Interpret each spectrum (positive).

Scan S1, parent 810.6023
184.0368 / 100 (C4H11NO5P+), 478.3687 / 9, 554.2454 / 12, 761.1555 / 5, 772.5417 / 6, 793.5479 / 10
Assignment: C46H85NO8P+; most likely C46H84NO8P as [M+H]+. No structure assigned. Class: Glycerophospholipids. Retention 1206 s.

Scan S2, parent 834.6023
184.0604 / 100 (C8H10NO4+), 478.4228 / 8, 578.2875 / 12, 798.5830 / 12 (C48H81NO6P+ (loss of 2 H2O))
Assignment: Tentative composition C48H85NO8P+. Retention 1211 s.

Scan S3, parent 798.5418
162.9561 / 100 (C2H5KO4P+), 184.0739 / 84, 518.2939 / 5, 577.5206 / 22 (C37H69O4+), 739.4671 / 52 (C39H73KO8P+ (loss of C3H9N)), 798.5311 / 18
Assignment: C42H82KNO8P+; most likely C42H82NO8P as [M+K]+. No structure assigned. Class: Glycerophospholipids. Retention 1221 s.

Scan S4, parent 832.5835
146.9822 / 39 (C2H5NaO4P+), 341.3059 / 8 (C21H41O3+), 489.2394 / 5 (C25H39NaO6P+), 627.5370 / 15 (C41H71O4+), 649.5181 / 100, 650.5267 / 4, 773.5120 / 17 (C43H75NaO8P+ (loss of C3H9N)), 832.5858 / 4 (C46H84NNaO8P+ (precursor))
Assignment: Tentatively the lipid PC 38:4 (C46H84NO8P, [M+Na]+). Retention 1230 s.

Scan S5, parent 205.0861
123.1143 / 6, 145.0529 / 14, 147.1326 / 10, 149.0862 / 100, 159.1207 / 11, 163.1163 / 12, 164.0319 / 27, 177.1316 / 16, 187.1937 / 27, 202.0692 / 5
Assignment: Tentative composition C12H13O3+. This scan alone may not settle the call. Some main peaks are unassigned, so the spectrum may be mixed. Retention 1242 s.

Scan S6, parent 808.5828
146.9822 / 100 (C2H5NaO4P+), 184.0739 / 9, 465.2390 / 7 (C23H39NaO6P+), 603.5370 / 51 (C39H71O4+), 604.5400 / 5, 625.5187 / 93, 626.5220 / 9, 749.5117 / 21 (C41H75NaO8P+ (loss of C3H9N)), 808.5851 / 7 (C44H84NNaO8P+ (precursor))
Assignment: Ion formula C44H84NNaO8P+; adduct and structure open. Class: Glycerophospholipids. Retention 1243 s.

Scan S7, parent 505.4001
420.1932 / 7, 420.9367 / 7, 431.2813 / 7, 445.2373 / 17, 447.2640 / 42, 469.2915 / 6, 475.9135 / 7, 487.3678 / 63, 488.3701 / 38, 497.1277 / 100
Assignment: Tentative composition C30H53N2O4+. This scan alone may not settle the call. Retention 1245 s.

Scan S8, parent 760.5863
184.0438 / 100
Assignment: Ion formula C42H83NO8P+; adduct and structure open. Class: Glycerophospholipids. This scan alone may not settle the call. Retention 1248 s.

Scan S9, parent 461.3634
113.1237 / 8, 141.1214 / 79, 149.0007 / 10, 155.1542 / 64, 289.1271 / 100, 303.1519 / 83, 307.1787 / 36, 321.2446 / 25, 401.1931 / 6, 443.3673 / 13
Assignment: Ion formula C29H49O4+; adduct and structure open. This scan alone may not settle the call. Some main peaks are unassigned, so the spectrum may be mixed. Retention 1249 s.

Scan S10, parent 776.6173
184.0018 / 38 (C3H7NO6P+), 185.0772 / 8, 237.0638 / 12, 387.3463 / 12 (C23H47O4+), 390.2750 / 40, 522.3326 / 100, 652.5670 / 12 (C36H79NO6P+), 744.6034 / 46, 758.5595 / 18, 759.7246 / 9
Assignment: Likely the lipid PE 38:0 (C43H86NO8P, [M+H]+). Retention 1253 s.

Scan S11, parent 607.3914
439.2049 / 24 (C26H32O4P+), 495.2674 / 100 (C30H40O4P+), 551.3300 / 27 (C34H48O4P+ (loss of C4H8))
Assignment: C38H56O4P+; most likely C38H55O4P as [M+H]+. No structure assigned. Class: Organic phosphoric acids and derivatives. Retention 1259 s.
Ranked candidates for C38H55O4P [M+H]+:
CC(C)(C)c1ccc(OP(=O)(Oc2ccc(C(C)(C)C)cc2C(C)(C)C)Oc2ccc(C(C)(C)C)cc2C(C)(C)C)cc1 (in silico) (0.16)
(2-tert-butylphenyl) bis(2,4-ditert-butylphenyl) phosphate, CC(C)(C)c1ccc(OP(=O)(Oc2ccccc2C(C)(C)C)Oc2ccc(C(C)(C)C)cc2C(C)(C)C)c(C(C)(C)C)c1 (0.04)
none of these (0.80)

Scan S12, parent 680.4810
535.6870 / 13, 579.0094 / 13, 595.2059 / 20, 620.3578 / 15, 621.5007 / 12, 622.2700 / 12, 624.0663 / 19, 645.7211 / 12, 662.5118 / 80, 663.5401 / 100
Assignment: Tentative composition C42H67NO4P+. Another ion of the same compound would help confirm this. Retention 1261 s.

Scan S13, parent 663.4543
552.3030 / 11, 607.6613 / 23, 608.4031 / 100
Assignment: Ion formula C42H64O4P+; adduct and structure open. This scan alone may not settle the call. Retention 1268 s.

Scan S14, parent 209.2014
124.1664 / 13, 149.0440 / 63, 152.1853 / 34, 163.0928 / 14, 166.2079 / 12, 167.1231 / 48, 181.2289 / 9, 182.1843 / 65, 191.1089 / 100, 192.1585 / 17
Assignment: Ion formula C13H25N2+; adduct and structure open. This scan alone may not settle the call. Retention 1283 s.

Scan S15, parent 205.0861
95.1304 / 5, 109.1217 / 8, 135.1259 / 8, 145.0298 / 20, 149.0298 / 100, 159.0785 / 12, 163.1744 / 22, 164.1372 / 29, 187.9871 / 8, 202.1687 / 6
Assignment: Ion formula C12H13O3+; adduct and structure open. This scan alone may not settle the call. Some main peaks are unassigned, so the spectrum may be mixed. Retention 1287 s.

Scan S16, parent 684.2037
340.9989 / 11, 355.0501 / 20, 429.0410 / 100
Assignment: Reads as siloxane background ion. This scan alone may not settle the call. Retention 1294 s.

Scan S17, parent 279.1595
149.0237 / 100 (C8H5O3+), 279.1565 / 5 (C16H23O4+ (precursor))
Assignment: C16H23O4+; most likely C16H22O4 as [M+H]+. No structure assigned. Class: Benzene and substituted derivatives. Retention 1305 s.
Ranked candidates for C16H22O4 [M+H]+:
Dibutyl phthalate, CCCCOC(=O)c1ccccc1C(=O)OCCCC (0.30)
Diisobutyl phthalate, CC(C)COC(=O)c1ccccc1C(=O)OCC(C)C (0.07)
Octyl hydrogen phthalate, CCCCCCCCOC(=O)c1ccccc1C(=O)O (0.07)
none of these (0.56)

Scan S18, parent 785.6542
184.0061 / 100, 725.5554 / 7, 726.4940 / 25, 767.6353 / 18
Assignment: Ion formula C45H90N2O6P+; adduct and structure open. This scan alone may not settle the call. Retention 1312 s.

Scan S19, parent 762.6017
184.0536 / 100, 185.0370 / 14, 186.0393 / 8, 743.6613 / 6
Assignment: Tentative composition C42H85NO8P+. Retention 1316 s.

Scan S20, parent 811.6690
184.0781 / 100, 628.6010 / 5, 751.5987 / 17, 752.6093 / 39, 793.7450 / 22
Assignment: Tentative composition C47H92N2O6P+. Some main peaks are unassigned, so the spectrum may be mixed. Retention 1321 s.

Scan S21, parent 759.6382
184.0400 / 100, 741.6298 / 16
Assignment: Tentative composition C43H88N2O6P+. This scan alone may not settle the call. Retention 1321 s.

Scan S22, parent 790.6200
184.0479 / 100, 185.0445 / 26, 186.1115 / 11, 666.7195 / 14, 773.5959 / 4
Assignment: Tentative composition C47H84NO8+. This scan alone may not settle the call. Some main peaks are unassigned, so the spectrum may be mixed. Retention 1322 s.

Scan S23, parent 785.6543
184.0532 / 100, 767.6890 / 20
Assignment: Likely the lipid SM 40:2;O2 (C45H89N2O6P, [M+H]+). This scan alone may not settle the call. Retention 1335 s.

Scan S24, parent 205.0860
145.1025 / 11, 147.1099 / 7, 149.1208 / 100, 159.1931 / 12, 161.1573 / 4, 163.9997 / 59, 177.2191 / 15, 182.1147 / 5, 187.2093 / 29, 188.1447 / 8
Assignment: Tentative composition C12H13O3+. This scan alone may not settle the call. Some main peaks are unassigned, so the spectrum may be mixed. Retention 1335 s.

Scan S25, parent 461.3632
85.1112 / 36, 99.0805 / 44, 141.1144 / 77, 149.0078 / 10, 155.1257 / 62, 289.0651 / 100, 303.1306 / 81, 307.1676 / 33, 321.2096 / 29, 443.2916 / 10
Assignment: Ion formula C29H49O4+; adduct and structure open. This scan alone may not settle the call. Some main peaks are unassigned, so the spectrum may be mixed. Retention 1336 s.

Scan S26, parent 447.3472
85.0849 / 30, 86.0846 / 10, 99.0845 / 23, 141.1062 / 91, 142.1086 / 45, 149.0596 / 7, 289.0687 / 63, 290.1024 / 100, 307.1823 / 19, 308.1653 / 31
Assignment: Tentative composition C28H47O4+. This scan alone may not settle the call. Some main peaks are unassigned, so the spectrum may be mixed. Retention 1338 s.

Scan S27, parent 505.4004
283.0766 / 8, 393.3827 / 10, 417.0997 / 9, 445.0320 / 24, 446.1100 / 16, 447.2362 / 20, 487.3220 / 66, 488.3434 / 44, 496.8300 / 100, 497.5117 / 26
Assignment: Tentative composition C30H53N2O4+. This scan alone may not settle the call. Retention 1339 s.

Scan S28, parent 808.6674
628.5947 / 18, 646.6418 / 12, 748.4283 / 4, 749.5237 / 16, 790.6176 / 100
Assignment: Ion formula C48H90NO8+; adduct and structure open. This scan alone may not settle the call. Some main peaks are unassigned, so the spectrum may be mixed. Retention 1346 s.

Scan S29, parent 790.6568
250.2537 / 11 (C17H32N+), 262.2538 / 100 (C18H32N+), 264.2692 / 30 (C18H34N+), 280.2644 / 11 (C18H34NO+), 610.5943 / 4 (C42H76NO+), 612.6091 / 5 (C42H78NO+), 628.6046 / 4 (C42H78NO2+)
Assignment: Tentatively the lipid HexCer 42:3;O2 (C48H89NO8, [M+H-H2O]+). Retention 1346 s.

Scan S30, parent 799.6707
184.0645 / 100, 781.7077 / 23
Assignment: Likely the lipid SM 41:2;O2 (C46H91N2O6P, [M+H]+). This scan alone may not settle the call. Retention 1353 s.

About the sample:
Acquired on: LTQ Velos ETD
Sample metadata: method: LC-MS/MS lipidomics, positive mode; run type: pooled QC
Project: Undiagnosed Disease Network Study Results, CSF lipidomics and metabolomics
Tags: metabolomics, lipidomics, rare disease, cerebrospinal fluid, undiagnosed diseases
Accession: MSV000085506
